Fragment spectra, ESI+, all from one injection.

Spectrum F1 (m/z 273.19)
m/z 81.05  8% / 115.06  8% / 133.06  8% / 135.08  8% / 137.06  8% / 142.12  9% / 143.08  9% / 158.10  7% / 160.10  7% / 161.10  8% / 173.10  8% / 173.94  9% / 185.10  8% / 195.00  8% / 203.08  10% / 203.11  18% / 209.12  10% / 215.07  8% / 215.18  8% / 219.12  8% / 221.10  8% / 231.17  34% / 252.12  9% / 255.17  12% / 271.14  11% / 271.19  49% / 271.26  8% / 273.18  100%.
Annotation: Tentative composition C18H25O2+. Another ion of the same compound would help confirm this. tR 199 s.

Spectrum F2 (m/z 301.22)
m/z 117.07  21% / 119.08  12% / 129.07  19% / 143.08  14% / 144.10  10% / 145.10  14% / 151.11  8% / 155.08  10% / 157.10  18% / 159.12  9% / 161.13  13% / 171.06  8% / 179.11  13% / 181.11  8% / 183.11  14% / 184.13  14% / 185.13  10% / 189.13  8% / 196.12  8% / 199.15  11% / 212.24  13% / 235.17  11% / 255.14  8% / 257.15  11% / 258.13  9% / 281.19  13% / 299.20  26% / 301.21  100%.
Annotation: Tentative composition C20H29O2+. tR 307 s.

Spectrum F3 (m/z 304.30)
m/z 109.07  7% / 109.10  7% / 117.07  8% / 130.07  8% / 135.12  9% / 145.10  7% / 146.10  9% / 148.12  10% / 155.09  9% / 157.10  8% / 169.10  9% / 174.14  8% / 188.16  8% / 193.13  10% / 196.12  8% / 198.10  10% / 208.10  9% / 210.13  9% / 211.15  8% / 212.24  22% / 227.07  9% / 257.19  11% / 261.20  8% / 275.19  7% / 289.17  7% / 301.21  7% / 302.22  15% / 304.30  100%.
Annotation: Tentatively Benzododecinium, CCCCCCCCCCCC[N+](C)(C)Cc1ccccc1 or a related isomer (C21H38N, [M]+). tR 313 s.

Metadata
Species: Cyanobacteria
MS platform: maXis
Study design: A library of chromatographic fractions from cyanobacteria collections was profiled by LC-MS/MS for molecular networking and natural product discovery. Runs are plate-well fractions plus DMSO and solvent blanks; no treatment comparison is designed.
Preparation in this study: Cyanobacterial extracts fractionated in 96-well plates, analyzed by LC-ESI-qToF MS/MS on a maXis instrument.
This injection: method: LC-ESI-qToF MS/MS, maXis
Project: Cyanobacteria
